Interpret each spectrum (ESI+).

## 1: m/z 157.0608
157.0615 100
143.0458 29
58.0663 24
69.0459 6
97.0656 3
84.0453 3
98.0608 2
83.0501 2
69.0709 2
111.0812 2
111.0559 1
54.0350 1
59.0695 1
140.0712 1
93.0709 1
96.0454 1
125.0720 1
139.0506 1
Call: Fragments with one fitting formula: 143.0458 C5H7N2O3+, 98.0608 C5H8NO+, 84.0453 C4H6NO+, 83.0501 C5H7O+. It comes off at 2.4 min.

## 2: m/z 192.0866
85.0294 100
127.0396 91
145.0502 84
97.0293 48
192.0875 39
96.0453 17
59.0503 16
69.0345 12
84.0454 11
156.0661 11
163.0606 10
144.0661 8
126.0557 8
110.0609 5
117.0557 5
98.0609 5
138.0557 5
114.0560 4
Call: Fragments with one fitting formula: 145.0502 C6H9O4+, 144.0661 C6H10NO3+, 126.0557 C6H8NO2+, 117.0557 C5H9O3+, 85.0294 C4H5O2+, 84.0454 C4H6NO+. It comes off at 5.5 min.

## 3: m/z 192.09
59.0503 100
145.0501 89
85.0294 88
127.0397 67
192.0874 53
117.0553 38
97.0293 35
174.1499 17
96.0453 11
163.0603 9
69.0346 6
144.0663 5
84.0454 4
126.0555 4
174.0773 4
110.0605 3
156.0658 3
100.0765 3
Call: No annotation. It comes off at 5.1 min.

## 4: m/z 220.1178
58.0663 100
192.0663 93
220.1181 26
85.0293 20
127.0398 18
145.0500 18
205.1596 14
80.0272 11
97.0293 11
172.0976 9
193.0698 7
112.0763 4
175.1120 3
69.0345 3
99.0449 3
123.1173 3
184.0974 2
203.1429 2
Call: Fragments with one fitting formula: 172.0976 C8H14NO3+, 85.0293 C4H5O2+. It comes off at 2.9 min.

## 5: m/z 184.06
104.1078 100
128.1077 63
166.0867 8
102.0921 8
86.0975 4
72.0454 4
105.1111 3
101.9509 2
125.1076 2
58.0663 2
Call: No confident match or formula. It comes off at 5.5 min.

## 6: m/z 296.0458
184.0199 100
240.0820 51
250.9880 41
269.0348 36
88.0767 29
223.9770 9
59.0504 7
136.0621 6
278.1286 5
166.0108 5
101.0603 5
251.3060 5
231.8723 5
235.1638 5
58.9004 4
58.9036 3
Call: Fragments with one fitting formula: 136.0621 C5H6N5+, 101.0603 C5H9O2+, 88.0767 C4H10NO+. It comes off at 5.2 min.

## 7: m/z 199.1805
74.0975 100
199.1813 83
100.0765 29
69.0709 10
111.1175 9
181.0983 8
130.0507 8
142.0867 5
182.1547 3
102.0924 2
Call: Fragments with one fitting formula: 111.1175 C8H15+, 100.0765 C5H10NO+. It comes off at 5.1 min.

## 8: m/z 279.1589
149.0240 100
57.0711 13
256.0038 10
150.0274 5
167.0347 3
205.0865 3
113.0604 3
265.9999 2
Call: Unassigned. It comes off at 5.7 min.

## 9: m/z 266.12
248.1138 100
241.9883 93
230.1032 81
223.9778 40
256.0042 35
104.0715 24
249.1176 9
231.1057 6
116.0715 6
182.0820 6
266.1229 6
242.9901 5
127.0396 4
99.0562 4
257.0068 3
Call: Fragments with one fitting formula: 116.0715 C5H10NO2+, 104.0715 C4H10NO2+. It comes off at 2.6 min.

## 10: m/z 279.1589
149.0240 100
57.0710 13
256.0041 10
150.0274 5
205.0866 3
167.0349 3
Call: No annotation. It comes off at 0.6 min.

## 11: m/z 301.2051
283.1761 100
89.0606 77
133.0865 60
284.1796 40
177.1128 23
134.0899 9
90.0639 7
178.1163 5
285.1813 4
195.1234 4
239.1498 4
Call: Ion formula probably C12H30NO7+. The selected precursor is its M+1 isotope peak. It comes off at 1.5 min.

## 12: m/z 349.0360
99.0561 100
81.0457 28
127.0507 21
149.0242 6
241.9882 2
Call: Fragments with one fitting formula: 127.0507 C5H7N2O2+, 99.0561 C4H7N2O+, 81.0457 C4H5N2+. It comes off at 4.3 min.

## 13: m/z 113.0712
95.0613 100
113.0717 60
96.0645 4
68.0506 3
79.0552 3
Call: Fragments with one fitting formula: 95.0613 C5H7N2+. It comes off at 5.1 min.

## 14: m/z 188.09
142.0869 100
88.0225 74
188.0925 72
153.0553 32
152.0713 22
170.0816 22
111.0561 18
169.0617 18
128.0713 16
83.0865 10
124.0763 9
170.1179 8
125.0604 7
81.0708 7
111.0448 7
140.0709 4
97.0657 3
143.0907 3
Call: Fragments with one fitting formula: 111.0561 C5H7N2O+. It comes off at 3.9 min.

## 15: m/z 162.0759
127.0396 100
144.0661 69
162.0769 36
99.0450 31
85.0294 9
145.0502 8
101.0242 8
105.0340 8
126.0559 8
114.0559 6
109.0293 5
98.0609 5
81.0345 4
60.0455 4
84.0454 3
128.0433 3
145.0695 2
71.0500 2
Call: Fragments with one fitting formula: 145.0502 C6H9O4+, 144.0661 C6H10NO3+, 114.0559 C5H8NO2+, 101.0242 C4H5O3+, 99.0450 C5H7O2+, 85.0294 C4H5O2+. It comes off at 5.8 min.

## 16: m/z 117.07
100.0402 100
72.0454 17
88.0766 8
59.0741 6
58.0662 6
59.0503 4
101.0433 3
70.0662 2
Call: Not annotated. It comes off at 4.0 min.

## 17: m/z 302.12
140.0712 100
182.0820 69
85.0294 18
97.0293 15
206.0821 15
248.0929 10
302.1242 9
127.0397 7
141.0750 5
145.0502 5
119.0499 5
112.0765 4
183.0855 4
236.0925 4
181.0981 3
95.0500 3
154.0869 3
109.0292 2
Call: Fragments with one fitting formula: 140.0712 C7H10NO2+, 97.0293 C5H5O2+, 85.0294 C4H5O2+. It comes off at 2.5 min.

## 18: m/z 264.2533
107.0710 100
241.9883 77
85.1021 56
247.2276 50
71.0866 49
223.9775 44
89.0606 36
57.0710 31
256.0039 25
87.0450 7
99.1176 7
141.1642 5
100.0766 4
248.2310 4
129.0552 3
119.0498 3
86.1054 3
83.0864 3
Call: Fragments with one fitting formula: 107.0710 C4H11O3+. It comes off at 1.5 min.

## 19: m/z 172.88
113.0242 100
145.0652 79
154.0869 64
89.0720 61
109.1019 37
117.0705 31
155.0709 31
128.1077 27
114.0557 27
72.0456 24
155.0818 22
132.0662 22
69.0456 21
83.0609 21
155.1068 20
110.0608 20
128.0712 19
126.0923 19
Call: Unassigned. It comes off at 5.5 min.

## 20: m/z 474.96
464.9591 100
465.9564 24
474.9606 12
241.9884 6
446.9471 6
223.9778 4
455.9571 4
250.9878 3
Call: Likely inorganic or metal-containing ion. It comes off at 0.2 min.

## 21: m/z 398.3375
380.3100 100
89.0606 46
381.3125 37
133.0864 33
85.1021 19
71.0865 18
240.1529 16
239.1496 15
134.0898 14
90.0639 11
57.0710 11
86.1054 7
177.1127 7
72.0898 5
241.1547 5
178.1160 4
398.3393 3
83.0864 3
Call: Fragments with one fitting formula: 133.0864 C6H13O3+, 89.0606 C4H9O2+, 85.1021 C6H13+. It comes off at 1.3 min.

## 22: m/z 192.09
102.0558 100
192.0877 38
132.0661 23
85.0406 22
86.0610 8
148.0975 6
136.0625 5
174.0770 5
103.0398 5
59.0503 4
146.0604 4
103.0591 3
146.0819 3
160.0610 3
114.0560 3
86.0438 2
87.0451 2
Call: Fragments with one fitting formula: 136.0625 C5H6N5+, 86.0610 C4H8NO+, 85.0406 C3H5N2O+. It comes off at 2.4 min.

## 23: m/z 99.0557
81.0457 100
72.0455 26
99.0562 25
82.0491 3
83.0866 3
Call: Fragments with one fitting formula: 81.0457 C4H5N2+. It comes off at 4.0 min.

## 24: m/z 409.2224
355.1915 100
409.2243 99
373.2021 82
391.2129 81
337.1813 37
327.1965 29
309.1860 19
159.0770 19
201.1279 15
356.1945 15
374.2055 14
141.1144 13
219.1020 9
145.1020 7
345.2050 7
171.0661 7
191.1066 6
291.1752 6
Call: Fragments with one fitting formula: 171.0661 C8H11O4+, 159.0770 C6H11N2O3+, 145.1020 C11H13+. It comes off at 4.7 min.

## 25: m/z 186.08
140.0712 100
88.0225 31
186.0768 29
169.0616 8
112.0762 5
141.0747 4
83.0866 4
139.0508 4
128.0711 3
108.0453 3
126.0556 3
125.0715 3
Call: No confident match or formula. It comes off at 5.7 min.

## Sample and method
Species: Avena barbata
Mass spectrometer: Q Exactive
Preparation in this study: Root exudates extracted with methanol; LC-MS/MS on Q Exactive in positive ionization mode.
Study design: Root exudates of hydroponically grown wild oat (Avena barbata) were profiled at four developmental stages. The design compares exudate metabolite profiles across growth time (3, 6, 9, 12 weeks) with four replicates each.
Material: root exudate
Setting: hydroponic culture
Method: positive mode, MS/MS, Q Exactive
Extract: methanol
Time: 12 weeks
Project: Avena barbata exudates at different growth stages
Repository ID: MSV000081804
